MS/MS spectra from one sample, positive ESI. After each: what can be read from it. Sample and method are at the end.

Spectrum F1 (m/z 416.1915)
pic 74.097 / 100; pic 103.039 / 41 <C4H7O3+>; pic 89.060 / 17 <C4H9O2+>; pic 57.071 / 9 <C4H9+>; pic 219.089 / 8; pic 87.044 / 6 <C4H7O2+>; pic 133.086 / 6 <C6H13O3+>; pic 416.195 / 6 <C19H30NO9+ precursor>; pic 335.112 / 5; pic 103.076 / 5 <C5H11O2+>
Assignment: Tentative composition C19H30NO9+. The call may need more than this one scan. Estimated probability 0.63. It comes off at 183 s.

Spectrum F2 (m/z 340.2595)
pic 322.249 / 100; pic 209.165 / 87 <C12H21N2O+ loss of C6H13NO2>; pic 340.259 / 71 <C18H34N3O3+ precursor>; pic 114.092 / 57 <C6H12NO+>; pic 96.081 / 47 <C6H10N+>; pic 227.175 / 36 <C12H23N2O2+ loss of C6H11NO>; pic 113.108 / 24 <C6H13N2+>; pic 226.191 / 11 <C12H24N3O+ loss of C6H10O2>; pic 69.071 / 10 <C5H9+>; pic 228.159 / 4
Assignment: Composition C18H34N3O3+; not identified further. Estimated probability 0.99. It comes off at 183 s.

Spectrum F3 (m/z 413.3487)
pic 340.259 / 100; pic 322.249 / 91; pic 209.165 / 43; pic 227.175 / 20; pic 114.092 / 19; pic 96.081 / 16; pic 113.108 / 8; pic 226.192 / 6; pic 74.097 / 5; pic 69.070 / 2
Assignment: By mass alone: 114.092 C6H12NO+, 113.108 C6H13N2+, 96.081 C6H10N+, 74.097 C4H12N+. It comes off at 183 s.

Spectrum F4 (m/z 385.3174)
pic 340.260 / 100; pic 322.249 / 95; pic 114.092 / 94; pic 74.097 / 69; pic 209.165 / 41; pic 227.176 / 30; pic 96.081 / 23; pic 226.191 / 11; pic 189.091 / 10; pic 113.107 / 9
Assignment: Neutral losses: C2H7N to 340.260. By mass alone: 114.092 C6H12NO+, 113.107 C6H13N2+, 96.081 C6H10N+, 74.097 C4H12N+. Ranked ion formulas (unconfirmed): C20H41N4O3+, score 0.39. It comes off at 184 s.

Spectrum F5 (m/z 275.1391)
pic 275.139 / 100 <C15H19N2O3+ precursor>; pic 258.113 / 29 <C15H16NO3+ loss of NH3>; pic 214.123 / 19 <C14H16NO+ loss of CH3NO2>; pic 215.106 / 17; pic 229.084 / 15; pic 229.121 / 14; pic 201.090 / 13; pic 257.124 / 12; pic 143.085 / 12 <C11H11+ loss of C4H8N2O3>; pic 159.080 / 10 <C11H11O+ loss of C4H8N2O2>
Assignment: Composition C15H19N2O3+; not identified further. This scan alone may not settle the call. Estimated probability 0.95. It comes off at 186 s.

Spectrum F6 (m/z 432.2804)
pic 89.060 / 100 <C4H9O2+ from *CCOCCO>; pic 133.086 / 48 <C6H13O3+ from *CCOCCOCCO>; pic 74.097 / 13; pic 177.112 / 11 <C8H17O4+ from *CCOCCOCCOCCO>; pic 87.045 / 5 <C4H7O2+>
Assignment: [M+NH4]+ of C18H38O10, probably Nonaethylene glycol, OCCOCCOCCOCCOCCOCCOCCOCCOCCO. Estimated probability 0.87. It comes off at 187 s.
Chance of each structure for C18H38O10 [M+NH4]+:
Nonaethylene glycol, OCCOCCOCCOCCOCCOCCOCCOCCOCCO: 0.87
none of these: 0.13

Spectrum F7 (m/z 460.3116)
pic 74.097 / 100; pic 89.060 / 35 <C4H9O2+>; pic 133.086 / 19 <C6H13O3+>; pic 57.071 / 10 <C4H9+>; pic 218.754 / 6; pic 303.331 / 5; pic 97.065 / 4; pic 87.045 / 4; pic 177.112 / 4; pic 95.050 / 4
Assignment: Tentative composition C20H46NO10+. Estimated probability 0.57. It comes off at 187 s.

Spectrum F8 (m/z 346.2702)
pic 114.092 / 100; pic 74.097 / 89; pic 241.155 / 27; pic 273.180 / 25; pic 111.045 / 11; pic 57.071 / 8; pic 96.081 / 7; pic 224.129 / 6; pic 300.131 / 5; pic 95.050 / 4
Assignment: By mass alone: 114.092 C6H12NO+, 111.045 C6H7O2+, 96.081 C6H10N+, 74.097 C4H12N+, 57.071 C4H9+. Ranked ion formulas (unconfirmed): C17H36N3O4+, score 0.45. It comes off at 190 s.

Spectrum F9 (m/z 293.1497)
pic 293.150 / 100 <C15H21N2O4+ precursor>; pic 206.118 / 23 <C12H16NO2+ loss of C3H5NO2>; pic 247.143 / 18; pic 275.138 / 16; pic 247.096 / 15; pic 173.096 / 15 <C12H13O+ loss of C3H8N2O3>; pic 201.091 / 14; pic 159.117 / 13 <C12H15+ loss of C3H6N2O4>; pic 263.139 / 13 <C14H19N2O3+ loss of CH2O>; pic 135.117 / 12 <C10H15+ loss of C5H6N2O4>
Assignment: Tentative composition C15H21N2O4+. Estimated probability 0.84. It comes off at 192 s.

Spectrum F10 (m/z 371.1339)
pic 74.097 / 100; pic 201.091 / 21 <C13H13O2+ loss of C4H10O7>; pic 289.108 / 20 <C16H17O5+ loss of CH6O4>; pic 187.075 / 19 <C12H11O2+ loss of C5H12O7>; pic 307.119 / 18 <C16H19O6+ loss of CH2O2 + H2O>; pic 218.186 / 18; pic 247.097 / 17 <C14H15O4+ loss of C3H8O5>; pic 219.102 / 17 <C13H15O3+ loss of C4H8O6>; pic 189.092 / 16 <C12H13O2+ loss of C5H10O7>; pic 326.020 / 15
Assignment: Likely formula C17H22O9 ([M+H]+, ion C17H23O9+). Estimated probability 0.95. It comes off at 194 s.

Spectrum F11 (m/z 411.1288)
pic 74.097 / 100; pic 301.108 / 21 <C17H17O5+ loss of C2H6O5>; pic 218.020 / 20; pic 347.113 / 18 <C18H19O7+ loss of CH2O2 + H2O>; pic 213.091 / 18 <C14H13O2+ loss of C5H10O8>; pic 83.050 / 16 <C5H7O+>; pic 159.080 / 16 <C11H11O+>; pic 287.091 / 16; pic 185.096 / 15 <C13H13O+>; pic 215.107 / 15 <C14H15O2+ loss of C5H8O8>
Assignment: Tentative composition C19H23O10+. Estimated probability 0.65. It comes off at 194 s.

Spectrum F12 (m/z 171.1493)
pic 89.071 / 100 <C3H9N2O+ loss of C6H10>; pic 72.045 / 90 <C3H6NO+ loss of C6H13N>; pic 171.149 / 87 <C9H19N2O+ precursor>; pic 83.086 / 24 <C6H11+ loss of C3H8N2O>; pic 156.094 / 17; pic 143.086 / 16; pic 148.977 / 12; pic 55.055 / 11 <C4H7+ loss of C5H12N2O>; pic 111.045 / 9; pic 128.062 / 7
Assignment: [M+H]+ of C9H18N2O; best candidate, uncertain: 3-Cyclohexyl-1,1-dimethylurea, CN(C)C(=O)NC1CCCCC1. Estimated probability 0.53. It comes off at 198 s.
Chance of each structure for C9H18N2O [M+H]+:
3-Cyclohexyl-1,1-dimethylurea, CN(C)C(=O)NC1CCCCC1: 0.53
none of these: 0.47

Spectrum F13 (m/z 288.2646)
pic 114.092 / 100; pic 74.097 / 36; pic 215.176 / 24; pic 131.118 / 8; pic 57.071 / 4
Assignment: Ranked ion formulas (unconfirmed): C15H34N3O2+, score 0.79. If right, neutral C15H33N3O2, [M+H]+. Assuming C15H34N3O2+: assigned ions: 215.176 C11H23N2O2+, 131.118 C6H15N2O+, 114.092 C6H12NO+, 74.097 C4H12N+. It comes off at 199 s.

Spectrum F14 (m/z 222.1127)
pic 194.118 / 100 <C11H16NO2+ loss of CO>; pic 222.112 / 98 <C12H16NO3+ precursor>; pic 176.107 / 20 <C11H14NO+ loss of CH2O2>; pic 164.107 / 11 <C10H14NO+ loss of C2H2O2>; pic 204.066 / 11; pic 177.091 / 8 <C11H13O2+ loss of CH3NO>; pic 204.102 / 8 <C12H14NO2+ loss of H2O>; pic 148.112 / 7 <C10H14N+ loss of C2H2O3>; pic 176.071 / 7 <C10H10NO2+ loss of C2H6O>; pic 148.076 / 7 <C9H10NO+ loss of C3H6O2>
Assignment: Likely formula C12H15NO3 ([M+H]+, ion C12H16NO3+). Estimated probability 0.73. It comes off at 200 s.

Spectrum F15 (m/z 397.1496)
pic 74.097 / 100; pic 315.123 / 26 <C18H19O5+ loss of CH6O4>; pic 229.122 / 24 <C15H17O2+ loss of C4H8O7>; pic 227.107 / 22 <C15H15O2+ loss of C4H10O7>; pic 287.129 / 22 <C17H19O4+ loss of C2H6O5>; pic 333.135 / 22 <C18H21O6+ loss of CH2O2 + H2O>; pic 379.146 / 20; pic 215.106 / 20 <C14H15O2+ loss of C5H10O7>; pic 83.050 / 20 <C5H7O+>; pic 273.112 / 19 <C16H17O4+ loss of C3H8O5>
Assignment: Likely formula C19H24O9 ([M+H]+, ion C19H25O9+). Estimated probability 0.85. It comes off at 201 s.

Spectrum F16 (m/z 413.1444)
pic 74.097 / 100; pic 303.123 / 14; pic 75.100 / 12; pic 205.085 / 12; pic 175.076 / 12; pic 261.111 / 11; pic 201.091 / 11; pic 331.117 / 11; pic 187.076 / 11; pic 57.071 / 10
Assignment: Likely formula C19H24O10 ([M+H]+, ion C19H25O10+). It comes off at 202 s.

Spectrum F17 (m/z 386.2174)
pic 74.097 / 100; pic 117.055 / 21 <C5H9O3+>; pic 103.040 / 13 <C4H7O3+>; pic 57.071 / 8 <C4H9+>; pic 59.050 / 8 <C3H7O+>; pic 305.138 / 4; pic 323.112 / 4; pic 305.101 / 4; pic 114.092 / 4; pic 351.103 / 4
Assignment: Tentative composition C19H32NO7+. This scan alone may not settle the call. Estimated probability 0.71. It comes off at 206 s.

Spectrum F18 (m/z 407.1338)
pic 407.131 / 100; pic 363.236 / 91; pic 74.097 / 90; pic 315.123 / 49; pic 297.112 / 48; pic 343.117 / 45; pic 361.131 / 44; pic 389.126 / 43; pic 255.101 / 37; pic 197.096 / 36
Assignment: Composition C20H23O9+; not identified further. It comes off at 208 s.

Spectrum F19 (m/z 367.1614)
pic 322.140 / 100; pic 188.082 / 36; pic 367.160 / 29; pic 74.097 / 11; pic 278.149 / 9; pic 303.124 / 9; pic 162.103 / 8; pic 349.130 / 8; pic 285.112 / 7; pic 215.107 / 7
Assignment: By mass alone: 162.103 C9H12N3+, 74.097 C4H12N+. It comes off at 212 s.

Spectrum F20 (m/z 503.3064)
pic 89.060 / 100 <C4H9O2+ from *CCOCCO>; pic 133.086 / 33 <C6H13O3+ from *CCOCCOCCO>; pic 74.097 / 11; pic 87.045 / 10 <C4H7O2+>; pic 217.195 / 6 <C16H25+>; pic 177.112 / 5 <C8H17O4+ from *CCOCCOCCOCCO>; pic 131.071 / 2
Assignment: [M+H]+ of C22H46O12, probably undecaethylene glycol, OCCOCCOCCOCCOCCOCCOCCOCCOCCOCCOCCO. Likely class: Organooxygen compounds. Estimated probability 0.85. It comes off at 213 s.
Chance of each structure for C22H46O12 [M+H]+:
undecaethylene glycol, OCCOCCOCCOCCOCCOCCOCCOCCOCCOCCOCCO: 0.85
none of these: 0.15

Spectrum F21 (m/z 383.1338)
pic 74.097 / 100; pic 319.117 / 29; pic 173.096 / 25 <C12H13O+>; pic 301.108 / 25 <C17H17O5+ loss of CH6O4>; pic 273.113 / 24 <C16H17O4+ loss of C2H6O5>; pic 203.107 / 24 <C13H15O2+ loss of C5H8O7>; pic 383.137 / 23 <C18H23O9+ precursor>; pic 229.123 / 22 <C15H17O2+ loss of C3H6O7>; pic 189.092 / 22 <C12H13O2+ loss of C6H10O7>; pic 259.098 / 21 <C15H15O4+ loss of C3H8O5>
Assignment: Likely formula C18H22O9 ([M+H]+, ion C18H23O9+). Estimated probability 0.94. It comes off at 214 s.

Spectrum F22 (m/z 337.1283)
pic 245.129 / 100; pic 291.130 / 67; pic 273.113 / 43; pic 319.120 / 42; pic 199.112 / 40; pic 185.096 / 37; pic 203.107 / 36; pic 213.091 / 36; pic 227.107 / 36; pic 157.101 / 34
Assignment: Neutral losses: CH2O2 + H2O to 273.113. By mass alone: 157.101 C12H13+. It comes off at 214 s.

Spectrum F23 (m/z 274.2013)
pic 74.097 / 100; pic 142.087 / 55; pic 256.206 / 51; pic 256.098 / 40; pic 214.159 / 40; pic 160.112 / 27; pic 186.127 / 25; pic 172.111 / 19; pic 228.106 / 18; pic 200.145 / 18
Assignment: By mass alone: 142.087 C7H12NO2+, 74.097 C4H12N+. It comes off at 215 s.

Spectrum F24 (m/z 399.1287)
pic 117.055 / 100 <C5H9O3+>; pic 74.097 / 87; pic 59.050 / 46 <C3H7O+>; pic 89.060 / 40 <C4H9O2+>; pic 201.091 / 17 <C13H13O2+ loss of C5H10O8>; pic 75.100 / 16; pic 289.107 / 15; pic 57.071 / 12 <C4H9+>; pic 109.065 / 12 <C7H9O+>; pic 253.121 / 12
Assignment: Tentative composition C18H23O10+. Estimated probability 0.88. It comes off at 215 s.

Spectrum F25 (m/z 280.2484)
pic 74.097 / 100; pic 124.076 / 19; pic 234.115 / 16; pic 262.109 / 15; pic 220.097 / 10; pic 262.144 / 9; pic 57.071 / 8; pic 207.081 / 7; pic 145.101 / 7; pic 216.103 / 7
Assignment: By mass alone: 74.097 C4H12N+. It comes off at 221 s.

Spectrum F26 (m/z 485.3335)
pic 74.097 / 100 <C4H12N+>; pic 114.092 / 65 <C6H12NO+>; pic 227.175 / 25 <C12H23N2O2+>; pic 218.061 / 21 <C15H8NO+>; pic 340.257 / 17; pic 228.158 / 15; pic 218.035 / 13; pic 109.065 / 13 <C7H9O+>; pic 75.100 / 11; pic 303.319 / 8
Assignment: Likely formula C24H44N4O6 ([M+H]+, ion C24H45N4O6+). This scan alone may not settle the call. Estimated probability 0.91. It comes off at 222 s.

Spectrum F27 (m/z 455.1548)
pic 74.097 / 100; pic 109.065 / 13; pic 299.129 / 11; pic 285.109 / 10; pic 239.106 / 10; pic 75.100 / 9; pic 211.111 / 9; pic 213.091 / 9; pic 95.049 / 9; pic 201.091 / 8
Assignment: Tentative composition C21H27O11+. Another ion of the same compound would help confirm this. Much of the strong signal is not assigned to this ion. It comes off at 222 s.

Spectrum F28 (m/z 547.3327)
pic 89.060 / 100 <C4H9O2+ from *CCOCCO>; pic 133.086 / 30 <C6H13O3+ from *CCOCCOCCO>; pic 87.045 / 11 <C4H7O2+>; pic 177.112 / 5 <C8H17O4+ from *CCOCCOCCOCCO>; pic 74.097 / 2
Assignment: [M+H]+ of C24H50O13, probably dodecaethylene glycol, OCCOCCOCCOCCOCCOCCOCCOCCOCCOCCOCCOCCO. Estimated probability 0.84. It comes off at 224 s.
Chance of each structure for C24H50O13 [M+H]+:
dodecaethylene glycol, OCCOCCOCCOCCOCCOCCOCCOCCOCCOCCOCCOCCO: 0.84
none of these: 0.16

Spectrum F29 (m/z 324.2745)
pic 74.097 / 100; pic 59.050 / 18 <C3H7O+>; pic 194.118 / 12; pic 152.107 / 11 <C9H14NO+ loss of C7H24O4>; pic 57.071 / 8 <C4H9+>; pic 117.091 / 7 <C6H13O2+>; pic 114.092 / 6; pic 176.107 / 5; pic 306.132 / 4; pic 306.098 / 4
Assignment: Tentative composition C16H38NO5+. Estimated probability 0.65. It comes off at 225 s.

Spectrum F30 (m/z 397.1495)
pic 74.097 / 100; pic 216.865 / 39; pic 315.123 / 30 <C18H19O5+ loss of CH6O4>; pic 203.106 / 22 <C13H15O2+ loss of C6H10O7>; pic 287.127 / 21; pic 333.134 / 21 <C18H21O6+ loss of CH2O2 + H2O>; pic 361.129 / 20 <C19H21O7+ loss of 2 H2O>; pic 273.112 / 20 <C16H17O4+ loss of C3H8O5>; pic 157.101 / 20 <C12H13+>; pic 245.117 / 19 <C15H17O3+ loss of C4H8O6>
Assignment: Likely formula C19H24O9 ([M+H]+, ion C19H25O9+). Estimated probability 0.89. It comes off at 225 s.

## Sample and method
Source given for the study: environmental samples
Instrument: Q Exactive HF
Preparation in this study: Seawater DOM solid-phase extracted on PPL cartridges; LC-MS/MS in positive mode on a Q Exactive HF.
This injection: setting: incubation experiment E3; material: seawater dissolved organic matter; extract: PPL solid-phase extraction; method: LC-MS/MS positive mode, Q Exactive HF
Data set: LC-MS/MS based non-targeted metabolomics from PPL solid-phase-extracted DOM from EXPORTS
